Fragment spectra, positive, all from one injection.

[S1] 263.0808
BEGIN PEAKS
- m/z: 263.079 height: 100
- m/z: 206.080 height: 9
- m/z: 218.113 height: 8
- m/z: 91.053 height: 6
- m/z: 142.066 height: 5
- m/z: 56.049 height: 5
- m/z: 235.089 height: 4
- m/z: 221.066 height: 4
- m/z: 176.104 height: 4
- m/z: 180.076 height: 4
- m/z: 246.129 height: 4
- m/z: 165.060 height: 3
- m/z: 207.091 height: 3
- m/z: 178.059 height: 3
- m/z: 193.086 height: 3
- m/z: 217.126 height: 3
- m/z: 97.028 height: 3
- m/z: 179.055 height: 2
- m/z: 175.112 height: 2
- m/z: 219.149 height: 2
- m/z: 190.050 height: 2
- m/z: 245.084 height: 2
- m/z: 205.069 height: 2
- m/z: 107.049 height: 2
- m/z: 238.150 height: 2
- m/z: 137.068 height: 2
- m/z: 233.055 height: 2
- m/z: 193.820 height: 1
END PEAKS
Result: Tentative composition C14H12N2NaO2+. This ion alone may not settle the call. It comes off at 94 s.

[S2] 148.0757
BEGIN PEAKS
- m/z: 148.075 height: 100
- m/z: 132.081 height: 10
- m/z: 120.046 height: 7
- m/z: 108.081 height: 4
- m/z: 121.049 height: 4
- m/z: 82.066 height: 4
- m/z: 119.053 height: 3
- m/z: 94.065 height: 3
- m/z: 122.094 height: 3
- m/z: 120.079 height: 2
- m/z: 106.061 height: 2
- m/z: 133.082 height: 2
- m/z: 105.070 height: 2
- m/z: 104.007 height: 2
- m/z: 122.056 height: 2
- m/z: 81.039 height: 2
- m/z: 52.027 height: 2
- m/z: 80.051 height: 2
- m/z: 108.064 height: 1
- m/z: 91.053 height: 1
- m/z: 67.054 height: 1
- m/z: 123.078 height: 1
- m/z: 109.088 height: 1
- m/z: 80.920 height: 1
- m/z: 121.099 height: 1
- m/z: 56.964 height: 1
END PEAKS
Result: C9H10NO+; most likely C9H9NO as [M+H]+. No structure assigned. It comes off at 95 s.

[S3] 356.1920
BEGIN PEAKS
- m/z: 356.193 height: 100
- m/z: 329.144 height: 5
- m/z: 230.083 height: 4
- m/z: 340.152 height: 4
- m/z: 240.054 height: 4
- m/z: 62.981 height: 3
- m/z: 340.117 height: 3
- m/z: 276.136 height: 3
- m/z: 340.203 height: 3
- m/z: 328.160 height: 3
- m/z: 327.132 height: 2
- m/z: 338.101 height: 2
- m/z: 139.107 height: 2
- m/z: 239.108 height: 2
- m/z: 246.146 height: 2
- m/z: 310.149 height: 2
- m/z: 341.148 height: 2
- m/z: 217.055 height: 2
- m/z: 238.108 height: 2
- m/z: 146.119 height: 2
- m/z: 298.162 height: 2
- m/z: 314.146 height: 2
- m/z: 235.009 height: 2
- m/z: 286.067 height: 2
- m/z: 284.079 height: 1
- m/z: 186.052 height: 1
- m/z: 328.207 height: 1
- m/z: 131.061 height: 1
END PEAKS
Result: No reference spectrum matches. No confident formula. Precursor loses C2H4 to 328.160, C3H6 to 314.146, C2H6O to 310.149. It comes off at 96 s.

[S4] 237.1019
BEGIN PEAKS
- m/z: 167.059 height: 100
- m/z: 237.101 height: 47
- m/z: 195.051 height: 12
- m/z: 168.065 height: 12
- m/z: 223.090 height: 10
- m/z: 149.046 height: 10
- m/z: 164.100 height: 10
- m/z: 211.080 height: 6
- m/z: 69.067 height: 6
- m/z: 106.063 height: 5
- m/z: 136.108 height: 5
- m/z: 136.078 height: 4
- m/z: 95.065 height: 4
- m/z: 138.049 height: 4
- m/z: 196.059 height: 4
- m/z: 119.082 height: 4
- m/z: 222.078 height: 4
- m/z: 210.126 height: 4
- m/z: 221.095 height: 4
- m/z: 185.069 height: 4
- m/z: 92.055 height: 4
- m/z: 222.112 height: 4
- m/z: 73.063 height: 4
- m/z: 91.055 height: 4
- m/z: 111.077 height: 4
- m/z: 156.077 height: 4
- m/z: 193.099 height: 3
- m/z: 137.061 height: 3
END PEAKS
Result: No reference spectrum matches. Candidate ion formulas, none certain: C15H13N2O+, score 0.54. The first would be C15H12N2O as [M+H]+. Assuming C15H13N2O+: assigned ions: 167.059 C11H7N2+, 106.063 C7H8N+. It comes off at 98 s.

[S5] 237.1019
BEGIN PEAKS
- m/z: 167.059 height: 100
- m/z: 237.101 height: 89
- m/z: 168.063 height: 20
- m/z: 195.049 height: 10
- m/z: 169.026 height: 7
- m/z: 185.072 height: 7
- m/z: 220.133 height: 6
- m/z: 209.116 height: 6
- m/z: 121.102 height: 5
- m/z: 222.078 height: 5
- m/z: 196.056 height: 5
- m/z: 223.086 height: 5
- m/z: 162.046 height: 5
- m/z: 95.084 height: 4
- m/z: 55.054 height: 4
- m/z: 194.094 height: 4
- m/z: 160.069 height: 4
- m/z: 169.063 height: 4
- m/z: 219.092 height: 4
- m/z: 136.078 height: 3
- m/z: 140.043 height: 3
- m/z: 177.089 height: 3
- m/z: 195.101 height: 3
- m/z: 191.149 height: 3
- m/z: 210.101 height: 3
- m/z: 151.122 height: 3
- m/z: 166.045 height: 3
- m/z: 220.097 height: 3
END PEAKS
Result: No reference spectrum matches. Candidate ion formulas, none certain: C15H13N2O+, score 0.93. The first would be C15H12N2O as [M+H]+. Assuming C15H13N2O+: fragments: 223.086 C14H11N2O+, 185.072 C11H9N2O+, 167.059 C11H7N2+, 55.054 C4H7+. It comes off at 99 s.

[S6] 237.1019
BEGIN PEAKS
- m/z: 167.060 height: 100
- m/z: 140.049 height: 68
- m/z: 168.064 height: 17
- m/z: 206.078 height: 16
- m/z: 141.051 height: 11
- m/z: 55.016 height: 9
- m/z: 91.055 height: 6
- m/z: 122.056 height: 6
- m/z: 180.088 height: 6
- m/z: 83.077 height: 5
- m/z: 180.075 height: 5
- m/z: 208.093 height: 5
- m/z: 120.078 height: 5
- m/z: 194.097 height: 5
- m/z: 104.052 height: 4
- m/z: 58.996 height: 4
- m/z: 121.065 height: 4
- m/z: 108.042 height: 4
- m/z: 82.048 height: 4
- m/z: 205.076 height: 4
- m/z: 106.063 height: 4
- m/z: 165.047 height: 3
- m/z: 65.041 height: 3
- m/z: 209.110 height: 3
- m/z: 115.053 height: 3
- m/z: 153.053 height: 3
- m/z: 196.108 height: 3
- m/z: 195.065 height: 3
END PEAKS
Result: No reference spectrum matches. Candidate ion formulas, none certain: C15H13N2O+, score 0.65. The first would be C15H12N2O as [M+H]+. Assuming C15H13N2O+: peaks explained: 194.097 C14H12N+, 167.060 C11H7N2+, 140.049 C10H6N+, 121.065 C8H9O+, 91.055 C7H7+, 55.016 C3H3O+. It comes off at 99 s.

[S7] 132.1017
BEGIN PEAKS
- m/z: 58.064 height: 100 id: C3H8N+ (C3H6O2 lost)
- m/z: 77.039 height: 41
- m/z: 51.023 height: 35 id: C4H3+ (C2H11NO2 lost)
- m/z: 91.052 height: 27
- m/z: 59.070 height: 15
- m/z: 53.036 height: 12
- m/z: 90.046 height: 12
- m/z: 52.018 height: 10 id: C3H2N+ (C3H12O2 lost)
- m/z: 103.056 height: 10
- m/z: 78.031 height: 9
- m/z: 55.016 height: 9 id: C3H3O+ (C3H11NO lost)
- m/z: 67.038 height: 8
- m/z: 66.032 height: 7 id: C4H4N+ (C2H10O2 lost)
- m/z: 65.040 height: 6 id: C5H5+ (CH9NO2 lost)
- m/z: 115.053 height: 6
- m/z: 94.064 height: 5
- m/z: 80.046 height: 5
- m/z: 52.028 height: 5
- m/z: 60.080 height: 5 id: C3H10N+ (C3H4O2 lost)
- m/z: 118.066 height: 5
- m/z: 65.012 height: 4
- m/z: 89.036 height: 3
- m/z: 104.047 height: 3
- m/z: 62.933 height: 2
- m/z: 79.028 height: 2
- m/z: 64.078 height: 2
- m/z: 53.005 height: 2
- m/z: 64.967 height: 2
END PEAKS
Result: Ion formula C6H14NO2+; adduct and structure open. This scan alone may not settle the call. It comes off at 100 s.

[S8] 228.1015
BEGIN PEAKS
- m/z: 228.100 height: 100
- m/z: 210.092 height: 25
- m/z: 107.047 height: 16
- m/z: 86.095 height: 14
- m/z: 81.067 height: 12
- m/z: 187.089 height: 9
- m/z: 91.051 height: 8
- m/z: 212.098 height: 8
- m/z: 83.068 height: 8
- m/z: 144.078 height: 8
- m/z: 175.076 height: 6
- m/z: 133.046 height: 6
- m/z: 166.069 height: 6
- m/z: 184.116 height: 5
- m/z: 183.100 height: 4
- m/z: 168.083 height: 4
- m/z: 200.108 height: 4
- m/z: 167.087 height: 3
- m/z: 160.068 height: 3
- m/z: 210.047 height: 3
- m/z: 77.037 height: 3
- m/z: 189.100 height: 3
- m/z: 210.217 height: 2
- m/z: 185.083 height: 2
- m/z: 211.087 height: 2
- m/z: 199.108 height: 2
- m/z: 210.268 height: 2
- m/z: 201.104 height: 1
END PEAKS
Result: C14H14NO2+; most likely C14H13NO2 as [M+H]+. No structure assigned. It comes off at 101 s.

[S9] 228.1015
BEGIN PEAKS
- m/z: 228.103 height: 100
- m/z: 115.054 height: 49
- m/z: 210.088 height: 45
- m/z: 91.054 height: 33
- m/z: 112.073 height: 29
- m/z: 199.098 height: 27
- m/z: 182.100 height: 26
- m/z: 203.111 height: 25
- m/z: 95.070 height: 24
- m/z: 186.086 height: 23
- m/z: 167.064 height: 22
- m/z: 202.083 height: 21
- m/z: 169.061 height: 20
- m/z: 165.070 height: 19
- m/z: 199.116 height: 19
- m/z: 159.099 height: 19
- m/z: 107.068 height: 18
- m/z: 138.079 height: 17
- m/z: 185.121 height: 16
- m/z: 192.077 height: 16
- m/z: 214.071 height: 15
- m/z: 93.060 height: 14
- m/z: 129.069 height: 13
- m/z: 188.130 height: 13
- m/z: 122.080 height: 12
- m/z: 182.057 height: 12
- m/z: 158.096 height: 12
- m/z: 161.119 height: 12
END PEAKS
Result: Tentative composition C14H14NO2+. Some main peaks are unassigned, so the spectrum may be mixed. It comes off at 102 s.

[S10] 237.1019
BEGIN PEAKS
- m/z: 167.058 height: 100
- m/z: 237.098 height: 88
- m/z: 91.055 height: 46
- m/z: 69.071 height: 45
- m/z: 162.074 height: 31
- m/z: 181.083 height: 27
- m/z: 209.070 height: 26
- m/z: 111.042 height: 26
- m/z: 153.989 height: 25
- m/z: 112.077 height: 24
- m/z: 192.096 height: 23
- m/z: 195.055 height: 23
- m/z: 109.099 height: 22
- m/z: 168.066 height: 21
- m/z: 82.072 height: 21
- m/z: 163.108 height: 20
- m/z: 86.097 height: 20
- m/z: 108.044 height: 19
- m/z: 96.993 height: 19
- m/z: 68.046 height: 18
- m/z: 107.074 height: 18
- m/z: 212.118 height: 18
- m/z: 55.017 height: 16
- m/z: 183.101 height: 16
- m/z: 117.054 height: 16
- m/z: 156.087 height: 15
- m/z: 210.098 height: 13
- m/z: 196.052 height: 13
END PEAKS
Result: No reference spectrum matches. No confident formula. Precursor loses C2H4 to 209.070, C3H6 to 195.055. Fragments with one fitting formula: 117.054 C5H9O3+, 112.077 C6H10NO+, 86.097 C5H12N+, 69.071 C5H9+, 55.017 C3H3O+. It comes off at 102 s.

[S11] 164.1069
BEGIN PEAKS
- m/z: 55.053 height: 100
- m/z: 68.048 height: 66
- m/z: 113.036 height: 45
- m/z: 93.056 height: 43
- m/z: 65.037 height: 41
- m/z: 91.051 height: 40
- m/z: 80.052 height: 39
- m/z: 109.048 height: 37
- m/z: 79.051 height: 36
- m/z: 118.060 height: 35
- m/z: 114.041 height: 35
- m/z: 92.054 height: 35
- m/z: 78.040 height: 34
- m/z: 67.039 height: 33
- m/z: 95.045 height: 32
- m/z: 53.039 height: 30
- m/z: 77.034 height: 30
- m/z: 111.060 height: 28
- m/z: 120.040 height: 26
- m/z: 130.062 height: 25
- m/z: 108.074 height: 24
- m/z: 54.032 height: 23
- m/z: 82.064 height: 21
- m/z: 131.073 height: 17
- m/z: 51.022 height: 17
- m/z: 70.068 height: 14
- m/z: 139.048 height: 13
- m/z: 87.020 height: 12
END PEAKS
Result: C10H14NO+; most likely C10H13NO as [M+H]+. No structure assigned. Some main peaks are unassigned, so the spectrum may be mixed. It comes off at 103 s.

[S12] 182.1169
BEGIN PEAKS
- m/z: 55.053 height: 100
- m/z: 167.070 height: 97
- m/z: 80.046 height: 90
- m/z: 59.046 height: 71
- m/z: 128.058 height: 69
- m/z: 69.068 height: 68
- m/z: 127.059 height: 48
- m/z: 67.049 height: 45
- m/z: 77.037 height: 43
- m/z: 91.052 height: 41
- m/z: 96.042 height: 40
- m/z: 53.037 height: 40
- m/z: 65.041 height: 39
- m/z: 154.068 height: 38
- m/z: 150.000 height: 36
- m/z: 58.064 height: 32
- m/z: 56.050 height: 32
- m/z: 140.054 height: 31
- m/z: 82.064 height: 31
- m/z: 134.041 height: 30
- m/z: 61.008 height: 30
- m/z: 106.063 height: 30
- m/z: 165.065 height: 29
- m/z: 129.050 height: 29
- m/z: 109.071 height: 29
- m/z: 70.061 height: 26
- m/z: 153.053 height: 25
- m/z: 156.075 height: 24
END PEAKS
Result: C10H16NO2+; most likely C10H15NO2 as [M+H]+. No structure assigned. Some main peaks are unassigned, so the spectrum may be mixed. It comes off at 103 s.

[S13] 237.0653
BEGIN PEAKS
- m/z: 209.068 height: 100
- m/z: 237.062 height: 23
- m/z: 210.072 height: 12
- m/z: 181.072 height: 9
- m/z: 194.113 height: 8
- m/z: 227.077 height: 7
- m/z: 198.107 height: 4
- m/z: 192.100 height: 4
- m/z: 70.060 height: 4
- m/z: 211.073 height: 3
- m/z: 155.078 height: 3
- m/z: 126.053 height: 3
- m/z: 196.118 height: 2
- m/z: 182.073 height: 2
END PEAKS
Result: Ion formula C14H9N2O2+; adduct and structure open. This scan alone may not settle the call. It comes off at 104 s.

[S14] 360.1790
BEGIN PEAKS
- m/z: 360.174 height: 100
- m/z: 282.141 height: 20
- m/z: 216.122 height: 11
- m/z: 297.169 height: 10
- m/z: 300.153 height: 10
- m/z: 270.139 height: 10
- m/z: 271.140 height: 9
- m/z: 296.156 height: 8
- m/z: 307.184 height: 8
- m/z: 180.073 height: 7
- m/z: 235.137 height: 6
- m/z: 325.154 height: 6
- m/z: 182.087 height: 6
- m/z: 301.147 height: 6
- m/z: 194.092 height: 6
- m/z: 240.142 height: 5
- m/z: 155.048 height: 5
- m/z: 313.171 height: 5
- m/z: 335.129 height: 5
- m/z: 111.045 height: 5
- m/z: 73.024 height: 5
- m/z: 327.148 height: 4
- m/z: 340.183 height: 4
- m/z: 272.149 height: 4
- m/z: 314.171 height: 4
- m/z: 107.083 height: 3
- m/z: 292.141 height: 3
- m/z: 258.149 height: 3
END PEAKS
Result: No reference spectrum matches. No confident formula. Precursor loses CH2O2 to 314.171. It comes off at 105 s.

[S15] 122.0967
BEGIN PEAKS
- m/z: 80.048 height: 100 id: C5H6N+ (C3H6 lost)
- m/z: 122.095 height: 89 id: precursor
- m/z: 94.063 height: 27
- m/z: 77.038 height: 13 id: C6H5+ (C2H7N lost)
- m/z: 55.052 height: 12
- m/z: 107.074 height: 8
- m/z: 57.065 height: 8
- m/z: 79.055 height: 8 id: C6H7+ (C2H5N lost)
- m/z: 120.076 height: 7
- m/z: 105.068 height: 6 id: C8H9+ (NH3 lost)
- m/z: 103.051 height: 6
- m/z: 81.052 height: 5
- m/z: 65.040 height: 4
- m/z: 53.035 height: 3
- m/z: 55.931 height: 3
- m/z: 52.999 height: 3
- m/z: 67.051 height: 3
- m/z: 54.031 height: 3
- m/z: 95.082 height: 2
END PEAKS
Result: C8H12N+; most likely C8H11N as [M+H]+. No structure assigned. This scan alone may not settle the call. It comes off at 106 s.

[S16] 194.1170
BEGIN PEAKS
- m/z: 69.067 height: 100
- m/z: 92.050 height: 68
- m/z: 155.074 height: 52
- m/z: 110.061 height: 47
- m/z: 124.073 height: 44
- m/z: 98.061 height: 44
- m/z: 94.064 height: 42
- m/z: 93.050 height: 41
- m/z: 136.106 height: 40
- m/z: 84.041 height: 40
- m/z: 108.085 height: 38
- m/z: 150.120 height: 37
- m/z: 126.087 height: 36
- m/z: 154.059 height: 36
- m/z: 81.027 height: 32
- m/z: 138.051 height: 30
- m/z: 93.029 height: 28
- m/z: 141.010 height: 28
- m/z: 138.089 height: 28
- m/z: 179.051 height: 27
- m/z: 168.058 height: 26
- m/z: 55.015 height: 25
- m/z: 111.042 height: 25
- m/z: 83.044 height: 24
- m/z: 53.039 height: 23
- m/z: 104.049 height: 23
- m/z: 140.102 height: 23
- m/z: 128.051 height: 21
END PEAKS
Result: Tentative composition C11H16NO2+. Some main peaks are unassigned, so the spectrum may be mixed. It comes off at 106 s.

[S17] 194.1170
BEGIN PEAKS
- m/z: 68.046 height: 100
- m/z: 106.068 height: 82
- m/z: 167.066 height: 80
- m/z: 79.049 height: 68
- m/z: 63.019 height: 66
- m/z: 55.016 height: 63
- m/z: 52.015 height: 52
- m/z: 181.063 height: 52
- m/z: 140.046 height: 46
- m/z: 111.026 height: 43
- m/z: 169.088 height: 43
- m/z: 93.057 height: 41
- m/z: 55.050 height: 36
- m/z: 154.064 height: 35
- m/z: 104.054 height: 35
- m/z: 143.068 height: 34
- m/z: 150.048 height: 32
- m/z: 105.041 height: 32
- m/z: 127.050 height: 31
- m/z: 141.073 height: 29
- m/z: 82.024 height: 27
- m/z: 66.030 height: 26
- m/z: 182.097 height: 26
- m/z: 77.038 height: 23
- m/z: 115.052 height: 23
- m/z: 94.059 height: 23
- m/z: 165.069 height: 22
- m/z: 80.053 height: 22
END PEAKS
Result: Tentative composition C11H16NO2+. Some main peaks are unassigned, so the spectrum may be mixed. It comes off at 106 s.

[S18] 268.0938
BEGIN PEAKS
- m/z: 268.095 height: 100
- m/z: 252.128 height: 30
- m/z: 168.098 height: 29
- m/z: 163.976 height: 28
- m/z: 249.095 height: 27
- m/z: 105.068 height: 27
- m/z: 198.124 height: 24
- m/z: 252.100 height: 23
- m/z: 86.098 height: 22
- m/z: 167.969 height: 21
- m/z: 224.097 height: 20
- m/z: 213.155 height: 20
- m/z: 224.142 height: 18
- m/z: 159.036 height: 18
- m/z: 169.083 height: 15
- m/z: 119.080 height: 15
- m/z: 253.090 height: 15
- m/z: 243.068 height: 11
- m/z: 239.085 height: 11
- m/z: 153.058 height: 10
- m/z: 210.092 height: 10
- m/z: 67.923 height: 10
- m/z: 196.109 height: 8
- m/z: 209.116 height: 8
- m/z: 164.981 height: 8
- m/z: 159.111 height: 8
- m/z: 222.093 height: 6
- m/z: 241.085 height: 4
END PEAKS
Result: Tentative composition C14H15NNaO3+. This ion alone may not settle the call. Some main peaks are unassigned, so the spectrum may be mixed. It comes off at 107 s.

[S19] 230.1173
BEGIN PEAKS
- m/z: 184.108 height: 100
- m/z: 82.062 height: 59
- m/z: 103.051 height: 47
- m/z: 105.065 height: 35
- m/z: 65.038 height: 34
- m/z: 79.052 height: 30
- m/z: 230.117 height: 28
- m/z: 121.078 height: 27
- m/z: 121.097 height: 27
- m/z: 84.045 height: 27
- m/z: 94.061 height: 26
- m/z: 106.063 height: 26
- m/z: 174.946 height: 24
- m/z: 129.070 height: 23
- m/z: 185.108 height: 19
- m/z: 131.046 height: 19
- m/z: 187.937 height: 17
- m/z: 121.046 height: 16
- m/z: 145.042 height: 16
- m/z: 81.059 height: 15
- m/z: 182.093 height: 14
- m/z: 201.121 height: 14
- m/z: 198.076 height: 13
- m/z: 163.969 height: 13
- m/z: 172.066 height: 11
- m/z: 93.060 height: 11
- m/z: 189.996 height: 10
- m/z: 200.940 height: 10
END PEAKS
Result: Tentative composition C14H16NO2+. Some main peaks are unassigned, so the spectrum may be mixed. It comes off at 109 s.

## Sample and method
Source: Antarctic bacteria
MS platform: Agilent QTOF
Study: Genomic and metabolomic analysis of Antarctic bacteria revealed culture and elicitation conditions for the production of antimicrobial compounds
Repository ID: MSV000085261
